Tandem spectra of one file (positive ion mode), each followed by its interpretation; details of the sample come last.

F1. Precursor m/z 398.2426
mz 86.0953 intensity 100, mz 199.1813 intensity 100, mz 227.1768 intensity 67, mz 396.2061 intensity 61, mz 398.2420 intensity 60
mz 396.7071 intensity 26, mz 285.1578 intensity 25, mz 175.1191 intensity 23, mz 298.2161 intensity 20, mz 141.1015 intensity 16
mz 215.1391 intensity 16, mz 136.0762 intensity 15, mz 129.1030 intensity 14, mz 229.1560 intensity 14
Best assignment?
By mass alone: 129.1030 C6H13N2O+, 86.0953 C5H12N+. tR 136 s.

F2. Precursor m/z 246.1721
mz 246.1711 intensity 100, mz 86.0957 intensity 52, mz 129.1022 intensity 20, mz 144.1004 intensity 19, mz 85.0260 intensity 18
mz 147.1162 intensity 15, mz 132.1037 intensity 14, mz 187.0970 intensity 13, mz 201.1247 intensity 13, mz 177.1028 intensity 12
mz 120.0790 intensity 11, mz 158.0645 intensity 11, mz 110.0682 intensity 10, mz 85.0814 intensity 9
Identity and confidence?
Tentative composition C12H24NO4+. This scan alone may not settle the call. tR 132 s.

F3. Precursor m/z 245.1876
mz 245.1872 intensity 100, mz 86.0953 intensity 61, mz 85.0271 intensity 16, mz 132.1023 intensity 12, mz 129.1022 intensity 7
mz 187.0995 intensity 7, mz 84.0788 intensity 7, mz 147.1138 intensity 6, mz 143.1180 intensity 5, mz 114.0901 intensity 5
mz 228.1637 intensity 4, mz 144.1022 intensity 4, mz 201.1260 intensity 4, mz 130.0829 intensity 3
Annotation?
Ion C12H25N2O3+, likely [M+H]+ of C12H24N2O3; structure open. Likely class: Carboxylic acids and derivatives. tR 129 s.
Assigned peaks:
  85.0271 = C4H5O2+
  86.0953 = C5H12N+
  114.0901 = C6H12NO+
  129.1022 = C6H13N2O+
  132.1023 = C6H14NO2+
  143.1180 = C7H15N2O+
  144.1022 = C7H14NO2+
  147.1138 = C6H15N2O2+ (loss of C6H10O)
  245.1872 = C12H25N2O3+ (precursor)

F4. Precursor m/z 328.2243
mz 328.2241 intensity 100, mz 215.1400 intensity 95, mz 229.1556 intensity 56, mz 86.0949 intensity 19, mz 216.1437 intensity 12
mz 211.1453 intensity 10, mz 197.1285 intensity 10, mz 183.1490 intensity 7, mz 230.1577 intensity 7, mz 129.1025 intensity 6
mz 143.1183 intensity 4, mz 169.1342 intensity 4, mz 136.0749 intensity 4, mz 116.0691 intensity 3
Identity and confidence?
[M+H]+ of C16H29N3O4; a weak lead is Ile-Pro-Val, CCC(C)C(N)C(=O)N1CCCC1C(=O)NC(C(=O)O)C(C)C or something close to it. tR 139 s.
Assigned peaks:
  129.1025 = C6H13N2O+
  143.1183 = C7H15N2O+
  169.1342 = C9H17N2O+
  183.1490 = C10H19N2O+
  197.1285 = C10H17N2O2+
  211.1453 = C11H19N2O2+
  215.1400 = C10H19N2O3+
  229.1556 = C11H21N2O3+ (loss of C5H9NO)
  328.2241 = C16H30N3O4+ (precursor)
Ranked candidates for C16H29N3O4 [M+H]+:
  CCC(C)C(NC(=O)C1CCCN1C(=O)C(N)C(C)C)C(=O)O: 24%
  Diprotin B, CC(C)CC(NC(=O)C1CCCN1C(=O)C(N)C(C)C)C(=O)O: 17%
  Ile-Pro-Val, CCC(C)C(N)C(=O)N1CCCC1C(=O)NC(C(=O)O)C(C)C: 7%
  none of these: 52%

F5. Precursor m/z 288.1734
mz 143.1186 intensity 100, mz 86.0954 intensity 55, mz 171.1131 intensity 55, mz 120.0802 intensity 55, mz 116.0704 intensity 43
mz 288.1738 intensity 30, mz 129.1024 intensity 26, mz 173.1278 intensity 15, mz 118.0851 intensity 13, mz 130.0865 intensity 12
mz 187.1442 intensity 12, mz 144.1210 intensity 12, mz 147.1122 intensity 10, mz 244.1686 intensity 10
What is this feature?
By mass alone: 147.1122 C6H15N2O2+, 143.1186 C7H15N2O+, 118.0851 C5H12NO2+, 116.0704 C5H10NO2+, 86.0954 C5H12N+. tR 129 s.

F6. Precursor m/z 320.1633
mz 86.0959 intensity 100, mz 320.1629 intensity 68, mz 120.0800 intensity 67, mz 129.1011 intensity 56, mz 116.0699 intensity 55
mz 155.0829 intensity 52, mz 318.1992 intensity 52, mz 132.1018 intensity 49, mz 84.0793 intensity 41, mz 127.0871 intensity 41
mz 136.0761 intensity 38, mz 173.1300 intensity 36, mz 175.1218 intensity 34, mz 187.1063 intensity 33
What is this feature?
Ion C16H22N3O4+, likely [M+H]+ of C16H21N3O4; structure open. This scan alone may not settle the call. tR 143 s.
Assigned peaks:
  86.0959 = C5H12N+
  116.0699 = C5H10NO2+
  120.0800 = C8H10N+
  127.0871 = C6H11N2O+
  129.1011 = C6H13N2O+
  132.1018 = C6H14NO2+
  136.0761 = C8H10NO+
  155.0829 = C7H11N2O2+
  175.1218 = C11H15N2+
  187.1063 = C8H15N2O3+
  320.1629 = C16H22N3O4+ (precursor)
Ranked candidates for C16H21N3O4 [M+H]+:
  Gly-Phe-Pro, NCC(=O)NC(Cc1ccccc1)C(=O)N1CCCC1C(=O)O: 8%
  Gly-Pro-Phe, NCC(=O)N1CCCC1C(=O)NC(Cc1ccccc1)C(=O)O: 8%
  none of these: 84%

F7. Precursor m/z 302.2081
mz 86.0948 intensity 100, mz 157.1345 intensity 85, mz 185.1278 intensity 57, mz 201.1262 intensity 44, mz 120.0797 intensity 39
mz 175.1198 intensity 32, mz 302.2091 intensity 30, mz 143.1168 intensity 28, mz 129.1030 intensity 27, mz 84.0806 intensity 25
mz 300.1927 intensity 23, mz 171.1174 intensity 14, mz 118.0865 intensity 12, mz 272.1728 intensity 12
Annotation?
Ion C14H28N3O4+, likely [M+H]+ of C14H27N3O4; structure open. tR 134 s.
Assigned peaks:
  84.0806 = C5H10N+
  118.0865 = C5H12NO2+
  120.0797 = C8H10N+
  129.1030 = C6H13N2O+
  143.1168 = C7H15N2O+
  157.1345 = C8H17N2O+
  171.1174 = C13H15+
  185.1278 = C9H17N2O2+
  302.2091 = C14H28N3O4+ (precursor)
Ranked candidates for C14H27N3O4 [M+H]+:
  Ala-Ile-Val, CCC(C)C(NC(=O)C(C)N)C(=O)NC(C(=O)O)C(C)C: 6%
  Ala-Leu-Val, CC(C)CC(NC(=O)C(C)N)C(=O)NC(C(=O)O)C(C)C: 4%
  none of these: 90%

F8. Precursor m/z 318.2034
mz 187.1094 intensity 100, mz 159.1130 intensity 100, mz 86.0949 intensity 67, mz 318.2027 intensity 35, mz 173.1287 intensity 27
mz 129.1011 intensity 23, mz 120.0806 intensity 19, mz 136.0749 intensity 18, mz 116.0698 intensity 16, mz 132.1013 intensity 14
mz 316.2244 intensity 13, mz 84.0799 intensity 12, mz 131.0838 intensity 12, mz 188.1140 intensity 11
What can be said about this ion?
Ion C14H28N3O5+, likely [M+H]+ of C14H27N3O5; structure open. This scan alone may not settle the call. tR 133 s.
Assigned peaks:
  84.0799 = C5H10N+
  116.0698 = C5H10NO2+
  120.0806 = C8H10N+
  129.1011 = C6H13N2O+
  132.1013 = C6H14NO2+
  136.0749 = C8H10NO+
  159.1130 = C7H15N2O2+
  173.1287 = C8H17N2O2+
  318.2027 = C14H28N3O5+ (precursor)

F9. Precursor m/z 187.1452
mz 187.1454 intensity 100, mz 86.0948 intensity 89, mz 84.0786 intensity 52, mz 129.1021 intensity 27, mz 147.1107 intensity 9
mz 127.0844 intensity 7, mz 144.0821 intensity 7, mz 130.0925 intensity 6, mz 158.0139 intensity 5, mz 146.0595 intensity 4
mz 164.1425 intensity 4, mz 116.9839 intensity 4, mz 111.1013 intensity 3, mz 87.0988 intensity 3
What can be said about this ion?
Tentative composition C9H19N2O2+. This scan alone may not settle the call. Much of the strong signal is not assigned to this ion. tR 138 s.

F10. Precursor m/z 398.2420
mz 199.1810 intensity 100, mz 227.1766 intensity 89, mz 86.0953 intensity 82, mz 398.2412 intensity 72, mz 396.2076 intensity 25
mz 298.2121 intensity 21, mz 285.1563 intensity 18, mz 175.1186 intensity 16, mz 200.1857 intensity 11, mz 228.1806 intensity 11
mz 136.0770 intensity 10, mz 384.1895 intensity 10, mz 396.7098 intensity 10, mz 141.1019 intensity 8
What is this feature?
By mass alone: 136.0770 C8H10NO+, 86.0953 C5H12N+. tR 135 s.

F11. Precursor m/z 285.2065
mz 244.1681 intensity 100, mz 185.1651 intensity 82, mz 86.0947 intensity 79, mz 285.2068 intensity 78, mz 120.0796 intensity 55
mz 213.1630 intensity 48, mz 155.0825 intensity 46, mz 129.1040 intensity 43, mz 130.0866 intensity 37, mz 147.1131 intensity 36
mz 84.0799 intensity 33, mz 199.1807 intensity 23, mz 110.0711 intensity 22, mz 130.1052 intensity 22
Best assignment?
By mass alone: 84.0799 C5H10N+. tR 145 s.

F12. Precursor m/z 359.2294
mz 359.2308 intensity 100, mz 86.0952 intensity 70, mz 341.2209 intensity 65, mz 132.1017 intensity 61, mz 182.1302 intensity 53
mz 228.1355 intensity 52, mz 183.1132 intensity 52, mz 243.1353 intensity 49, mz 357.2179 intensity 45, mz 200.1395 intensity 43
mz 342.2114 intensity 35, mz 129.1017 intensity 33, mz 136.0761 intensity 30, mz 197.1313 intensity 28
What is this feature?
Tentative composition C16H31N4O5+. tR 129 s.
Assigned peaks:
  86.0952 = C5H12N+
  129.1017 = C6H13N2O+
  132.1017 = C6H14NO2+
  136.0761 = C8H10NO+
  183.1132 = C9H15N2O2+
  200.1395 = C9H18N3O2+
  243.1353 = C11H19N2O4+
  341.2209 = C16H29N4O4+ (loss of H2O)
  359.2308 = C16H31N4O5+ (precursor)
Ranked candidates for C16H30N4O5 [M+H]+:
  Val-Gln-Ile, CCC(C)C(NC(=O)C(CCC(N)=O)NC(=O)C(N)C(C)C)C(=O)O: 14%
  Gln-Val-Leu, CC(C)CC(NC(=O)C(NC(=O)C(N)CCC(N)=O)C(C)C)C(=O)O: 5%
  none of these: 81%

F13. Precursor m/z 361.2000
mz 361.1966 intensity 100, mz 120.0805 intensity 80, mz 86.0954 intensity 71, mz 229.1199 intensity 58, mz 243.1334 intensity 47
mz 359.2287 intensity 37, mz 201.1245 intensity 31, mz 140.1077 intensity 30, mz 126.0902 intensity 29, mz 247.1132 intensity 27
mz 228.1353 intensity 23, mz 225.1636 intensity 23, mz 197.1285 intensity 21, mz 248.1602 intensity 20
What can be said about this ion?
By mass alone: 140.1077 C8H14NO+, 120.0805 C8H10N+, 86.0954 C5H12N+. tR 143 s.

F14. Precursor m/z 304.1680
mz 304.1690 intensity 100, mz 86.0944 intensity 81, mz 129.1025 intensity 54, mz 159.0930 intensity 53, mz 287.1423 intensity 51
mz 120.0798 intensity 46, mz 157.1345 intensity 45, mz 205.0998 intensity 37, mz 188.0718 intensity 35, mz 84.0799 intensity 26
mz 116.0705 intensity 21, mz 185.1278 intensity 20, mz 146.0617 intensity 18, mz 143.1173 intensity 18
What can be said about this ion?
Mass differences fit NH3 to 287.1423. By mass alone: 157.1345 C8H17N2O+, 116.0705 C5H10NO2+, 84.0799 C5H10N+. tR 145 s.

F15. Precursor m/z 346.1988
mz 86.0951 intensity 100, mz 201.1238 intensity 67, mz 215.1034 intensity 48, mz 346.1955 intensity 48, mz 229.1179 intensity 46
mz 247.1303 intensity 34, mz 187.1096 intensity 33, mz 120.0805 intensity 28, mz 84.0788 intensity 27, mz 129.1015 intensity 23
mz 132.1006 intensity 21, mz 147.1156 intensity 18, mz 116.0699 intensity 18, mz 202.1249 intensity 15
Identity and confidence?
Ion C15H28N3O6+, likely [M+H]+ of C15H27N3O6; structure open. tR 141 s.
Assigned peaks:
  116.0699 = C5H10NO2+
  120.0805 = C8H10N+
  129.1015 = C6H13N2O+
  132.1006 = C6H14NO2+
  147.1156 = C11H15+
  201.1238 = C9H17N2O3+
  215.1034 = C9H15N2O4+
  229.1179 = C10H17N2O4+
  247.1303 = C10H19N2O5+ (loss of C5H9NO)
  346.1955 = C15H28N3O6+ (precursor)

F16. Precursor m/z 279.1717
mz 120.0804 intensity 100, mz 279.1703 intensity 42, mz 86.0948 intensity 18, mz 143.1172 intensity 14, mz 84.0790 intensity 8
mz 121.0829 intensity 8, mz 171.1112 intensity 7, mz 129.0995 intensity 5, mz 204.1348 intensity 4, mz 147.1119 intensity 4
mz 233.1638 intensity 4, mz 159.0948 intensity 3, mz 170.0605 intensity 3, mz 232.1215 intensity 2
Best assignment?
[M+H]+ of C15H22N2O3; a weak lead is Phenylalanylisoleucine, CCC(C)C(NC(=O)C(N)Cc1ccccc1)C(=O)O or something close to it. Likely class: Carboxylic acids and derivatives. This scan alone may not settle the call. tR 151 s.
Assigned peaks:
  120.0804 = C8H10N+
  143.1172 = C7H15N2O+
  147.1119 = C6H15N2O2+
  279.1703 = C15H23N2O3+ (precursor)
Ranked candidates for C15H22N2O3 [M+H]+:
  Phenylalanylisoleucine, CCC(C)C(NC(=O)C(N)Cc1ccccc1)C(=O)O: 9%
  CC(C)(C)C(NC(=O)C(N)Cc1ccccc1)C(=O)O: 4%
  none of these: 87%

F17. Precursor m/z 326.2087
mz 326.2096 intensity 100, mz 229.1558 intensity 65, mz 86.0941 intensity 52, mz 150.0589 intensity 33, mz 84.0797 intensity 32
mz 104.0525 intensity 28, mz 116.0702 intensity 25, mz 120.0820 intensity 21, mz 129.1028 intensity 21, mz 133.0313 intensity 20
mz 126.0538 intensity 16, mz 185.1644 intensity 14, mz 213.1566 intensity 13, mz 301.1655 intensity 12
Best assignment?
Ion C16H28N3O4+, likely [M+H]+ of C16H27N3O4; structure open. This scan alone may not settle the call. tR 130 s.
Assigned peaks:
  84.0797 = C5H10N+
  116.0702 = C5H10NO2+
  120.0820 = C8H10N+
  126.0538 = C6H8NO2+
  129.1028 = C6H13N2O+
  185.1644 = C10H21N2O+
  229.1558 = C11H21N2O3+ (loss of C5H7NO)
  326.2096 = C16H28N3O4+ (precursor)
Ranked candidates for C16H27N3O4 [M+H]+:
  Pro-Pro-Ile, CCC(C)C(NC(=O)C1CCCN1C(=O)C1CCCN1)C(=O)O: 7%
  Pro-Ile-Pro, CCC(C)C(NC(=O)C1CCCN1)C(=O)N1CCCC1C(=O)O: 3%
  none of these: 90%

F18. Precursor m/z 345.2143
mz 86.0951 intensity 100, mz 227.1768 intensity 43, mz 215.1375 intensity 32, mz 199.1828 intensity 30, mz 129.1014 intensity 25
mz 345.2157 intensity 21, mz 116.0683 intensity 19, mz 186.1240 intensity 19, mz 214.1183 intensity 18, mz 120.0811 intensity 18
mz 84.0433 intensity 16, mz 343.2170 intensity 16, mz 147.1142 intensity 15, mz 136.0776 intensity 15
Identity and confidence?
Tentative composition C15H29N4O5+. tR 133 s.
Assigned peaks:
  120.0811 = C8H10N+
  129.1014 = C6H13N2O+
  147.1142 = C6H15N2O2+
  186.1240 = C8H16N3O2+
  214.1183 = C9H16N3O3+
  215.1375 = C10H19N2O3+
  227.1768 = C12H23N2O2+
  345.2157 = C15H29N4O5+ (precursor)

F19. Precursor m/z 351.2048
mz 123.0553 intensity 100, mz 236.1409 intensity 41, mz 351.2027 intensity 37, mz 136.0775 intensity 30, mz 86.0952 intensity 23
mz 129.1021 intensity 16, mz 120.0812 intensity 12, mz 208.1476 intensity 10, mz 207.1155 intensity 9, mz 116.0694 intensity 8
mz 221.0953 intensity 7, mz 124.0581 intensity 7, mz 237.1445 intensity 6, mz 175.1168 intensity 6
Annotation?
Tentative composition C17H27N4O4+. tR 148 s.
Assigned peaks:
  86.0952 = C5H12N+
  120.0812 = C8H10N+
  123.0553 = C6H7N2O+
  129.1021 = C6H13N2O+
  351.2027 = C17H27N4O4+ (precursor)

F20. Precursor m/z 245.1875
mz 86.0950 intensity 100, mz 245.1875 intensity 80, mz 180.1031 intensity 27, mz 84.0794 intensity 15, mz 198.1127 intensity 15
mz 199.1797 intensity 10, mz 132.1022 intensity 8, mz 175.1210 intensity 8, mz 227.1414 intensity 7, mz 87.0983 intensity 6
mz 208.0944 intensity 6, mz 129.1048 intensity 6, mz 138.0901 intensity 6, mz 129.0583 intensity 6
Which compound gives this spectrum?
The ion is C12H25N2O3+. This scan alone may not settle the call. tR 147 s.

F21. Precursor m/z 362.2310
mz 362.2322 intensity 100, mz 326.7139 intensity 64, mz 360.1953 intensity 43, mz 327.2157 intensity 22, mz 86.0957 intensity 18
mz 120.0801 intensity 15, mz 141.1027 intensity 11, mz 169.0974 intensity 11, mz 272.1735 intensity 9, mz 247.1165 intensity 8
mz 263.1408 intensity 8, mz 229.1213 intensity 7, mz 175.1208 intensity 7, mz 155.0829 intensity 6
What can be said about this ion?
By mass alone: 86.0957 C5H12N+. tR 149 s.

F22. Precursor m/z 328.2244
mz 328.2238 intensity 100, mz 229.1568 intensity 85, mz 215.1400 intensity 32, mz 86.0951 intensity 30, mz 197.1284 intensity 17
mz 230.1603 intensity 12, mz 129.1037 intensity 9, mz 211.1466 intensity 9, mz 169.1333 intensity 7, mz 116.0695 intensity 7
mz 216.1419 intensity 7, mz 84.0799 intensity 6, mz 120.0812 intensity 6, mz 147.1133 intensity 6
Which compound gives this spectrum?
[M+H]+ of C16H29N3O4; a weak lead is Ile-Pro-Val, CCC(C)C(N)C(=O)N1CCCC1C(=O)NC(C(=O)O)C(C)C or something close to it. tR 141 s.
Assigned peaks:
  84.0799 = C5H10N+
  116.0695 = C5H10NO2+
  120.0812 = C8H10N+
  147.1133 = C6H15N2O2+
  169.1333 = C9H17N2O+
  197.1284 = C10H17N2O2+
  215.1400 = C10H19N2O3+
  328.2238 = C16H30N3O4+ (precursor)
Ranked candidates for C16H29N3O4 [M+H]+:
  CCC(C)C(NC(=O)C1CCCN1C(=O)C(N)C(C)C)C(=O)O: 24%
  Diprotin B, CC(C)CC(NC(=O)C1CCCN1C(=O)C(N)C(C)C)C(=O)O: 17%
  Ile-Pro-Val, CCC(C)C(N)C(=O)N1CCCC1C(=O)NC(C(=O)O)C(C)C: 7%
  none of these: 52%

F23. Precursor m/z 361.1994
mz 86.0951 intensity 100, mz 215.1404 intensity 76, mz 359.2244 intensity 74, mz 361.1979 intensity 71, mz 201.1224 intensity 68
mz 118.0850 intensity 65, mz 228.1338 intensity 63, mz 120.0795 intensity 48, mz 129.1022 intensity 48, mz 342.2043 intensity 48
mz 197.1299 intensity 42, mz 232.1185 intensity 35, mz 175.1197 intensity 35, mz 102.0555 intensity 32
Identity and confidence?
Mass differences fit C6H10O4 to 215.1404. By mass alone: 118.0850 C5H12NO2+, 102.0555 C4H8NO2+. tR 139 s.

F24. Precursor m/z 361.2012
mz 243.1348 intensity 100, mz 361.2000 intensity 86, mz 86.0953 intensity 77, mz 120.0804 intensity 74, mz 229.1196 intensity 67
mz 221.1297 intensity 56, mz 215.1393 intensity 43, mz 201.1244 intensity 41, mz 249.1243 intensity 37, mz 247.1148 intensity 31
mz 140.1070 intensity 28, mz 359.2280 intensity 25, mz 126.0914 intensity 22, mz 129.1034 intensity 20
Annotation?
By mass alone: 129.1034 C6H13N2O+, 120.0804 C8H10N+, 86.0953 C5H12N+. tR 144 s.

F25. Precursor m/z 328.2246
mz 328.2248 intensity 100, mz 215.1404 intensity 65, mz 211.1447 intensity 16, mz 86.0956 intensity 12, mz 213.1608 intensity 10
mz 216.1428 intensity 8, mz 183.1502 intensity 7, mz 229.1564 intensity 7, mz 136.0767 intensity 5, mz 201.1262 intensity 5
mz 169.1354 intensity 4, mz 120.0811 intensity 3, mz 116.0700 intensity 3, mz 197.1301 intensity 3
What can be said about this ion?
[M+H]+ of C16H29N3O4; a weak lead is Ile-Pro-Val, CCC(C)C(N)C(=O)N1CCCC1C(=O)NC(C(=O)O)C(C)C or something close to it. tR 147 s.
Assigned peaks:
  86.0956 = C5H12N+
  116.0700 = C5H10NO2+
  120.0811 = C8H10N+
  136.0767 = C8H10NO+
  183.1502 = C10H19N2O+
  197.1301 = C10H17N2O2+
  201.1262 = C14H17O+
  211.1447 = C11H19N2O2+
  213.1608 = C11H21N2O2+
  215.1404 = C10H19N2O3+
  229.1564 = C11H21N2O3+ (loss of C5H9NO)
  328.2248 = C16H30N3O4+ (precursor)
Ranked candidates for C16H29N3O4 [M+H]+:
  Ile-Pro-Val, CCC(C)C(N)C(=O)N1CCCC1C(=O)NC(C(=O)O)C(C)C: 14%
  Leu-Pro-Val, CC(C)CC(N)C(=O)N1CCCC1C(=O)NC(C(=O)O)C(C)C: 6%
  Leu-Val-Pro, CC(C)CC(N)C(=O)NC(C(=O)N1CCCC1C(=O)O)C(C)C: 3%
  none of these: 77%

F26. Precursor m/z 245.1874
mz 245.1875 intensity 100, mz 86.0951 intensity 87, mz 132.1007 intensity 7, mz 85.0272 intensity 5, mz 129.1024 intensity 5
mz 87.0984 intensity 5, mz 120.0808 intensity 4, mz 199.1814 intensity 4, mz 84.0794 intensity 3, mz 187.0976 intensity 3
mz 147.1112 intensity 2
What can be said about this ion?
The ion is C12H25N2O3+. This scan alone may not settle the call. tR 128 s.

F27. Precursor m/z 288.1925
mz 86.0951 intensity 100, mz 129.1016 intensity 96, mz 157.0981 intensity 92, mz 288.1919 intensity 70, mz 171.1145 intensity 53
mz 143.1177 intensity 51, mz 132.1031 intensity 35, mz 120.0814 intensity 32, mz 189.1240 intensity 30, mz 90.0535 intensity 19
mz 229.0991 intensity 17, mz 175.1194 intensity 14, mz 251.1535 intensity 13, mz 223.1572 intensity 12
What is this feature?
Ion C13H26N3O4+, likely [M+H]+ of C13H25N3O4; structure open. tR 138 s.
Assigned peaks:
  120.0814 = C8H10N+
  129.1016 = C6H13N2O+
  132.1031 = C6H14NO2+
  143.1177 = C7H15N2O+
  157.0981 = C7H13N2O2+
  189.1240 = C8H17N2O3+ (loss of C5H9NO)
  288.1919 = C13H26N3O4+ (precursor)
Ranked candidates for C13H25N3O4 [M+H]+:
  Gly-Val-Leu, CC(C)CC(NC(=O)C(NC(=O)CN)C(C)C)C(=O)O: 16%
  Gly-Leu-Val, CC(C)CC(NC(=O)CN)C(=O)NC(C(=O)O)C(C)C: 11%
  Gly-Val-Ile, CCC(C)C(NC(=O)C(NC(=O)CN)C(C)C)C(=O)O: 9%
  Gly-Ile-Val, CCC(C)C(NC(=O)CN)C(=O)NC(C(=O)O)C(C)C: 7%
  none of these: 57%

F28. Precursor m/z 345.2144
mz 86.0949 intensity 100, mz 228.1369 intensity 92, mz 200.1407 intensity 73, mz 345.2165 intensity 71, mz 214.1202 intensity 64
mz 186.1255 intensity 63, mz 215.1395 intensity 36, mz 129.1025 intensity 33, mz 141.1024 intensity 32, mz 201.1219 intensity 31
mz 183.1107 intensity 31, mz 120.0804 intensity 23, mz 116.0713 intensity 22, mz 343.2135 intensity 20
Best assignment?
Ion C15H29N4O5+, likely [M+H]+ of C15H28N4O5; structure open. tR 135 s.
Assigned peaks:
  116.0713 = C5H10NO2+
  120.0804 = C8H10N+
  129.1025 = C6H13N2O+
  141.1024 = C7H13N2O+
  201.1219 = C9H17N2O3+
  215.1395 = C10H19N2O3+
  345.2165 = C15H29N4O5+ (precursor)

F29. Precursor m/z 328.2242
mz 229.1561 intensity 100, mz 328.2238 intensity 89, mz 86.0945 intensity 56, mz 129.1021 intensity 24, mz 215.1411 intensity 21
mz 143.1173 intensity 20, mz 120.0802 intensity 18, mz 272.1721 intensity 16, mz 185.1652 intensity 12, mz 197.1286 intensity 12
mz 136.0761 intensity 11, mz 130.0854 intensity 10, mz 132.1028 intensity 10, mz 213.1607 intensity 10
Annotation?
[M+H]+ of C16H29N3O4; a weak lead is Ile-Pro-Val, CCC(C)C(N)C(=O)N1CCCC1C(=O)NC(C(=O)O)C(C)C or something close to it. tR 143 s.
Assigned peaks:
  120.0802 = C8H10N+
  129.1021 = C6H13N2O+
  130.0854 = C6H12NO2+
  132.1028 = C6H14NO2+
  136.0761 = C8H10NO+
  143.1173 = C7H15N2O+
  185.1652 = C10H21N2O+
  197.1286 = C10H17N2O2+
  213.1607 = C11H21N2O2+
  229.1561 = C11H21N2O3+ (loss of C5H9NO)
  328.2238 = C16H30N3O4+ (precursor)
Ranked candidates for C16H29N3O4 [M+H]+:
  CCC(C)C(NC(=O)C1CCCN1C(=O)C(N)C(C)C)C(=O)O: 24%
  Diprotin B, CC(C)CC(NC(=O)C1CCCN1C(=O)C(N)C(C)C)C(=O)O: 17%
  Ile-Pro-Val, CCC(C)C(N)C(=O)N1CCCC1C(=O)NC(C(=O)O)C(C)C: 7%
  none of these: 52%

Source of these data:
Source: Mus musculus
Mass spectrometer: maXis
Sample: treatment: high-fat diet; strain: C57Bl/6; time: 11 months; method: reverse phase C18, ESI positive, maXis Impact HD; antibiotics: none; health: obese no IgA; genotype: Iga knockout; extract: ethanol-water (9:1); material: feces
Data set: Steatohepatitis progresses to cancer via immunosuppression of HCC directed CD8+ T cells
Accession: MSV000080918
